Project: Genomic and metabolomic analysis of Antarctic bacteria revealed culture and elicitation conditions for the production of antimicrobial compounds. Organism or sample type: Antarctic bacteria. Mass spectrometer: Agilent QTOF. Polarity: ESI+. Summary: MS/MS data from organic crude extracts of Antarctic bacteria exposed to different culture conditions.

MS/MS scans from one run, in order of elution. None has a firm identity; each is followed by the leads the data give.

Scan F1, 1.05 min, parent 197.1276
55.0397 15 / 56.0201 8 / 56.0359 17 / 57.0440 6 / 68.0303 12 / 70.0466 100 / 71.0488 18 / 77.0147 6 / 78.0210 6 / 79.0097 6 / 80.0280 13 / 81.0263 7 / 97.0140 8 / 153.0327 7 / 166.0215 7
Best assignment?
Best ion formula, uncertain: C10H17N2O2+. This scan alone may not settle the call. Some main peaks are unassigned, so the spectrum may be mixed.

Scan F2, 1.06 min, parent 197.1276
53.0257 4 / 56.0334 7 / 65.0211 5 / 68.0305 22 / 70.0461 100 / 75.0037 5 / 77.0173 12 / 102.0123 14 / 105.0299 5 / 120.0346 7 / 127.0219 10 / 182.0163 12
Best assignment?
Best ion formula, uncertain: C10H17N2O2+. This scan alone may not settle the call. Some main peaks are unassigned, so the spectrum may be mixed.

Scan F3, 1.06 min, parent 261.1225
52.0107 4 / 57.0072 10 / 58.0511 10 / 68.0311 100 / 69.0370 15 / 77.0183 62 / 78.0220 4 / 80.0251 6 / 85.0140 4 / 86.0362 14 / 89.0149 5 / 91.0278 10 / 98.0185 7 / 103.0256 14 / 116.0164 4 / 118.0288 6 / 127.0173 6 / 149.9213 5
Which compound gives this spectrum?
Ion formula C14H17N2O3+; adduct and structure open. This scan alone may not settle the call. Some main peaks are unassigned, so the spectrum may be mixed.

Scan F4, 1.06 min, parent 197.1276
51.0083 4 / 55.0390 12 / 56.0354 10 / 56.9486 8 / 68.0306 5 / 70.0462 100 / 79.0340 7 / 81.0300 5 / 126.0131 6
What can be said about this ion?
Best ion formula, uncertain: C10H17N2O2+. Some main peaks are unassigned, so the spectrum may be mixed.

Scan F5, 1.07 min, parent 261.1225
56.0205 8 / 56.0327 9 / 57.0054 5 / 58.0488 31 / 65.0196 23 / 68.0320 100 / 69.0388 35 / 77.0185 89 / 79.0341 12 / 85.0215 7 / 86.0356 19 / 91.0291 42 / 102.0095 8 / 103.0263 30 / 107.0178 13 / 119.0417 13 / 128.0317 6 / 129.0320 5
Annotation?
Ion formula C14H17N2O3+; adduct and structure open. This scan alone may not settle the call. Some main peaks are unassigned, so the spectrum may be mixed.

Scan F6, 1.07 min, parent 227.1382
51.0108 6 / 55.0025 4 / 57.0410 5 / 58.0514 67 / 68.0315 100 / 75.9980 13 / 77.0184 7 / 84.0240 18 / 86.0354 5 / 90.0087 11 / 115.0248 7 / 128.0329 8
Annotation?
Ion formula C11H19N2O3+; adduct and structure open. This scan alone may not settle the call. Some main peaks are unassigned, so the spectrum may be mixed.

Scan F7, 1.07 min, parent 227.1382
51.0007 17 / 54.9950 10 / 66.9934 6 / 68.0246 100 / 68.9438 5 / 69.0253 22 / 70.0429 13 / 71.0113 8 <C3H3O2+> / 77.0120 14 <C4HN2+> / 80.0270 7 / 86.0346 20 / 89.0072 8 / 104.0075 8 / 108.0268 7 / 117.0132 5 / 129.0137 9 / 130.0320 4 / 145.0436 7 / 154.0336 4
Identity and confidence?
Likely formula C11H18N2O3 ([M+H]+, ion C11H19N2O3+). This scan alone may not settle the call.

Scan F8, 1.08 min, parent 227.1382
51.0216 44 <C4H3+> / 57.0170 20 / 57.0321 10 <C3H5O+> / 57.0550 12 / 58.0291 9 <C2H4NO+> / 58.0654 26 <C3H8N+> / 68.0488 100 <C4H6N+> / 70.0631 49 / 71.0634 10 / 77.0366 89 / 81.0418 4 / 82.0258 4 / 86.0604 21 <C4H8NO+> / 90.0354 8 / 95.0371 18
Identity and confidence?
Tentatively cyclo(L-Leu-L-4-Hyp), CC(C)CC1NC(=O)C2CC(O)CN2C1=O or a related isomer (C11H18N2O3, [M+H]+). Likely class: Carboxylic acids and derivatives. This scan alone may not settle the call.
Possible structures for C11H18N2O3 [M+H]+ (probability): 0.21 cyclo(L-Leu-L-4-Hyp), CC(C)CC1NC(=O)C2CC(O)CN2C1=O | 0.05 CC(C)CC1NC(=O)C2C(O)CCN2C1=O | 0.04 CCC(C)C1NC(=O)C2CC(O)CN2C1=O | 0.04 CCC(C)C1NC(=O)C2C(O)CCN2C1=O | 0.66 other

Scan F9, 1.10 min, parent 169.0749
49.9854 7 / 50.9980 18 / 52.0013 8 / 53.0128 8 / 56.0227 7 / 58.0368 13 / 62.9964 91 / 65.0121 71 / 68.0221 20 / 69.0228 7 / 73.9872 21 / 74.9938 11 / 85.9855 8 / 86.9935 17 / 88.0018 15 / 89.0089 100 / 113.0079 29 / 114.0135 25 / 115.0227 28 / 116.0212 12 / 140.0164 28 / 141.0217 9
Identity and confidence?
Ion formula C11H9N2+; adduct and structure open. This scan alone may not settle the call. Some main peaks are unassigned, so the spectrum may be mixed.

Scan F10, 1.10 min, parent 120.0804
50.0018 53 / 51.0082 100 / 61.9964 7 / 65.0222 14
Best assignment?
Ion formula C8H10N+; adduct and structure open. This scan alone may not settle the call. Some main peaks are unassigned, so the spectrum may be mixed.

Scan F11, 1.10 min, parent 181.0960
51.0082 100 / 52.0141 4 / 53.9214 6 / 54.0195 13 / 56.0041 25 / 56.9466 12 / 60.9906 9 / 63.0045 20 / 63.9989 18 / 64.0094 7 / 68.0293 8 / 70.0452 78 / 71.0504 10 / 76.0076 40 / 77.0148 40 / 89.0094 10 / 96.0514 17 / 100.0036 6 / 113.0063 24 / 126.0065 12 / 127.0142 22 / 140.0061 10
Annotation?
Best ion formula, uncertain: C9H13N2O2+. This scan alone may not settle the call. Some main peaks are unassigned, so the spectrum may be mixed.

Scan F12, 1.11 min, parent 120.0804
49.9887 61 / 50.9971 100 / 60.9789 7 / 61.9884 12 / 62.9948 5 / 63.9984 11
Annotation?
Ion formula C8H10N+; adduct and structure open. This scan alone may not settle the call. Some main peaks are unassigned, so the spectrum may be mixed.

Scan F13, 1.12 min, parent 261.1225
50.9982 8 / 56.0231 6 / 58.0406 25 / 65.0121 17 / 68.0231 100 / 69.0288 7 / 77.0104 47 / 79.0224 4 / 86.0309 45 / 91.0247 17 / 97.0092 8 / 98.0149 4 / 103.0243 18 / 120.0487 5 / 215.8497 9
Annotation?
Ion formula C14H17N2O3+; adduct and structure open. Some main peaks are unassigned, so the spectrum may be mixed.

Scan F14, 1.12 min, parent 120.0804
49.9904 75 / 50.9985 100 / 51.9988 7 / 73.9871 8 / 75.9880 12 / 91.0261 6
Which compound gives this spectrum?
Ion formula C8H10N+; adduct and structure open. This scan alone may not settle the call. Some main peaks are unassigned, so the spectrum may be mixed.

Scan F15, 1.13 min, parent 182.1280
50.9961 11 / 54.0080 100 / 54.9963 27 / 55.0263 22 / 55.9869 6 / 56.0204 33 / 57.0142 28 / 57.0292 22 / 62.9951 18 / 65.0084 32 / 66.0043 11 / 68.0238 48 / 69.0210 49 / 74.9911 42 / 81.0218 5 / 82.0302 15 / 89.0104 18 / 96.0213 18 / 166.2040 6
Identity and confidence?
Best ion formula, uncertain: C9H16N3O+. This scan alone may not settle the call. Some main peaks are unassigned, so the spectrum may be mixed.

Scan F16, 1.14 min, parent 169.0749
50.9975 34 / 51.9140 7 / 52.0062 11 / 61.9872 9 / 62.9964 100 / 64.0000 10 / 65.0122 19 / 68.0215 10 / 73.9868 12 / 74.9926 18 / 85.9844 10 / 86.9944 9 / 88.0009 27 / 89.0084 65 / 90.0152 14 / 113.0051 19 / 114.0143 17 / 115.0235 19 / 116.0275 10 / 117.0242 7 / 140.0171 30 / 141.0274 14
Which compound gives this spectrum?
Ion formula C11H9N2+; adduct and structure open. This scan alone may not settle the call. Some main peaks are unassigned, so the spectrum may be mixed.

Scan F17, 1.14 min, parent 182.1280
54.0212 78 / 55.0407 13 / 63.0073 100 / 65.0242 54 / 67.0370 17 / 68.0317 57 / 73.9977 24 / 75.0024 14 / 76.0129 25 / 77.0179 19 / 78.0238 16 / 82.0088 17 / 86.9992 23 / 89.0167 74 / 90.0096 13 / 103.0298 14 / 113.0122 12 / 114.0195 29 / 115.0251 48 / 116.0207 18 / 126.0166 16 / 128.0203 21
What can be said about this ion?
Best ion formula, uncertain: C9H16N3O+. This scan alone may not settle the call. Some main peaks are unassigned, so the spectrum may be mixed.

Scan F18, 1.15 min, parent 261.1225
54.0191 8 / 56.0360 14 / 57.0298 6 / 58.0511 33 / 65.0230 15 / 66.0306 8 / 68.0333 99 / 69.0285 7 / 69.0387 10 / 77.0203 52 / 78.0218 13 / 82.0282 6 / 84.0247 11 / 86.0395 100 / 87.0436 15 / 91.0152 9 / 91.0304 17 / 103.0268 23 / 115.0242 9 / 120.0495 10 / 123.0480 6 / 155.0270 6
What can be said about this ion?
Best ion formula, uncertain: C14H17N2O3+. This scan alone may not settle the call.

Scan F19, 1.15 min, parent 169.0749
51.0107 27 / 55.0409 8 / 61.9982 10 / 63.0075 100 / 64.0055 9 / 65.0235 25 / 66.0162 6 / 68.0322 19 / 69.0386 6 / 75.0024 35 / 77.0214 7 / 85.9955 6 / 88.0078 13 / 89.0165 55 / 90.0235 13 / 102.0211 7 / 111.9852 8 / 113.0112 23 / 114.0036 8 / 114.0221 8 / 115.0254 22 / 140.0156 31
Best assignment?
Ion formula C11H9N2+; adduct and structure open. This scan alone may not settle the call. Some main peaks are unassigned, so the spectrum may be mixed.

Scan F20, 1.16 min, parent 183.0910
51.0227 13 <C4H3+> / 54.0327 6 <C3H4N+> / 57.0423 10 / 62.0151 11 / 63.0232 70 <C5H3+> / 64.0242 24 / 65.0380 56 <C5H5+> / 75.0233 12 / 77.0378 9 <C6H5+> / 88.0306 13 / 89.0379 100 <C7H5+ loss of C5H6N2> / 113.0371 15 <C9H5+ loss of C3H6N2> / 114.0445 16 / 115.0545 54 <C9H7+ loss of C3H4N2> / 116.0598 7 / 126.0438 6 / 127.0549 15 <C10H7+ loss of C2H4N2> / 128.0537 15 / 140.0481 15 <C10H6N+ loss of C2H5N> / 141.0556 7 / 142.0568 8 / 154.0667 11
Identity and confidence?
Tentatively Harman, Cc1nccc2c1[nH]c1ccccc12 (C12H10N2, [M+H]+).
Possible structures for C12H10N2 [M+H]+ (probability): 0.53 Harman, Cc1nccc2c1[nH]c1ccccc12 | 0.03 Marinoquinoline A, Cc1nc2ccccc2c2cc[nH]c12 | 0.44 other

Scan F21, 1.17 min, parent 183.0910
56.0478 11 <C3H6N+> / 61.0070 10 / 62.0172 8 / 63.0222 56 <C5H3+> / 65.0249 13 / 65.0379 40 <C5H5+> / 67.0405 10 / 75.0230 14 / 77.0382 36 <C6H5+> / 78.0421 11 / 86.0131 15 / 87.0204 13 / 88.0291 21 / 89.0383 100 <C7H5+ loss of C5H6N2> / 90.0432 19 / 113.0366 11 <C9H5+ loss of C3H6N2> / 114.0442 41 / 115.0525 41 <C9H7+ loss of C3H4N2> / 127.0524 15 <C10H7+ loss of C2H4N2> / 140.0497 8 <C10H6N+ loss of C2H5N> / 141.0487 8 / 181.0712 9
What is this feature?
Tentatively Harman, Cc1nccc2c1[nH]c1ccccc12 (C12H10N2, [M+H]+).
Possible structures for C12H10N2 [M+H]+ (probability): 0.53 Harman, Cc1nccc2c1[nH]c1ccccc12 | 0.03 Marinoquinoline A, Cc1nc2ccccc2c2cc[nH]c12 | 0.44 other

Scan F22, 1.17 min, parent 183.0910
51.0230 20 <C4H3+> / 61.0068 28 / 63.0221 77 <C5H3+> / 65.0377 77 <C5H5+> / 68.0491 10 <C4H6N+> / 73.0060 9 / 75.0233 44 / 76.0269 12 / 77.0366 37 / 78.0449 19 / 88.0302 43 / 89.0375 100 <C7H5+ loss of C5H6N2> / 90.0417 15 / 101.0393 16 <C8H5+ loss of C4H6N2> / 113.0383 29 <C9H5+ loss of C3H6N2> / 114.0404 24 / 115.0524 52 <C9H7+ loss of C3H4N2> / 127.0509 18 / 128.0489 10 <C9H6N+ loss of C3H5N> / 140.0469 37 / 141.0534 10 / 154.0623 9
What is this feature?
Tentatively Harman, Cc1nccc2c1[nH]c1ccccc12 (C12H10N2, [M+H]+).
Possible structures for C12H10N2 [M+H]+ (probability): 0.53 Harman, Cc1nccc2c1[nH]c1ccccc12 | 0.03 Marinoquinoline A, Cc1nc2ccccc2c2cc[nH]c12 | 0.44 other
